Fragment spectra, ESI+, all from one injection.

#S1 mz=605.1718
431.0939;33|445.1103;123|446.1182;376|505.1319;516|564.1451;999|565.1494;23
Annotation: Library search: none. Ranked ion formulas (unconfirmed): C26H29N4O13+ 0.11. Retention time: 326 s.

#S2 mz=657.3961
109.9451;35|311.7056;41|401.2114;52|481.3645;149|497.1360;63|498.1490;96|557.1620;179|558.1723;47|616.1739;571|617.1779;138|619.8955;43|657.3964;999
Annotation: The ion is C36H58NaO9+. This ion alone may not settle the call. Retention time: 388 s.

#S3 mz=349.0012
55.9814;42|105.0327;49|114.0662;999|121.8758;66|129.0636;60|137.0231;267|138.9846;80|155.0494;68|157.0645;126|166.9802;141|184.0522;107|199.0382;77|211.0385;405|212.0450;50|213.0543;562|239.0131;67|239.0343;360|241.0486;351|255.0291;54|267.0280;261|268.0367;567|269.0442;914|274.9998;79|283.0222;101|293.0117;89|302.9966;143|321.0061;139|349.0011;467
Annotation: Ion C15H9O8S+, likely [M+H]+ of C15H8O8S; structure open. Retention time: 228 s.
Peaks:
- 105.0327: C7H5O+
- 137.0231: C7H5O3+
- 155.0494: C11H7O+
- 184.0522: C12H8O2+•
- 199.0382: C12H7O3+
- 211.0385: C13H7O3+
- 213.0543: C13H9O3+
- 241.0486: C14H9O4+
- 268.0367: C15H8O5+•
- 269.0442: C15H9O5+ (SO3 lost)
- 274.9998: C13H7O5S+ (C2H2O3 lost)
- 293.0117: C13H9O6S+ (C2O2 lost)
- 321.0061: C14H9O7S+ (CO lost)
- 349.0011: precursor

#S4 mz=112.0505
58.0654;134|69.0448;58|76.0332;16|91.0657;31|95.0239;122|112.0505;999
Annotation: The ion is C4H6N3O+. Retention time: 539 s.

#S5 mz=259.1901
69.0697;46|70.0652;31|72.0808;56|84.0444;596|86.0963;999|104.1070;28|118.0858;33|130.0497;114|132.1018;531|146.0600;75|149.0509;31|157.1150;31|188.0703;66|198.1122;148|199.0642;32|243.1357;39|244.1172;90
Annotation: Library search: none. No formula scored well. Fragments with one fitting formula: 86.0963 C5H12N+, 72.0808 C4H10N+. Retention time: 193 s.

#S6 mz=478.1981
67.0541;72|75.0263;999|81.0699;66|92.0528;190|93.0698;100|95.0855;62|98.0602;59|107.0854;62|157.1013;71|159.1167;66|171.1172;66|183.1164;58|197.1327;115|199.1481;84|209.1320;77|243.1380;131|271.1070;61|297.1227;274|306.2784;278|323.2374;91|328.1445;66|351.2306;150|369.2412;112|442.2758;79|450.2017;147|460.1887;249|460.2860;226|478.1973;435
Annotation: Best ion formula, uncertain: C26H28N3O6+. Retention time: 358 s.

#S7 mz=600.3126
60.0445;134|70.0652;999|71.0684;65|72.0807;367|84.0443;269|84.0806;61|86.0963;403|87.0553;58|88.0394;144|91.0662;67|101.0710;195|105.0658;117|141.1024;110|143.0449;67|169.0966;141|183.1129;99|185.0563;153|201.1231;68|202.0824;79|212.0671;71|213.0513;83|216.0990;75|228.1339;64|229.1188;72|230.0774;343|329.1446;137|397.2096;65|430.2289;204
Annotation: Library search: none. Ranked ion formulas (unconfirmed): C28H46N3O11+ 0.14. Fragments with one fitting formula: 143.0449 C5H7N2O3+, 141.1024 C7H13N2O+, 105.0658 C3H9N2O2+, 101.0710 C4H9N2O+, 88.0394 C3H6NO2+, 87.0553 C3H7N2O+, 86.0963 C5H12N+, 84.0806 C5H10N+, 84.0443 C4H6NO+, 72.0807 C4H10N+, 70.0652 C4H8N+, 60.0445 C2H6NO+. Retention time: 252 s.

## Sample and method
Source: Mus musculus
Mass spectrometer: Q Exactive
Material: feces
Genotype: Baat knockout
Extract: 70% methanol
Dataset: BAAT knockout mouse metabolome
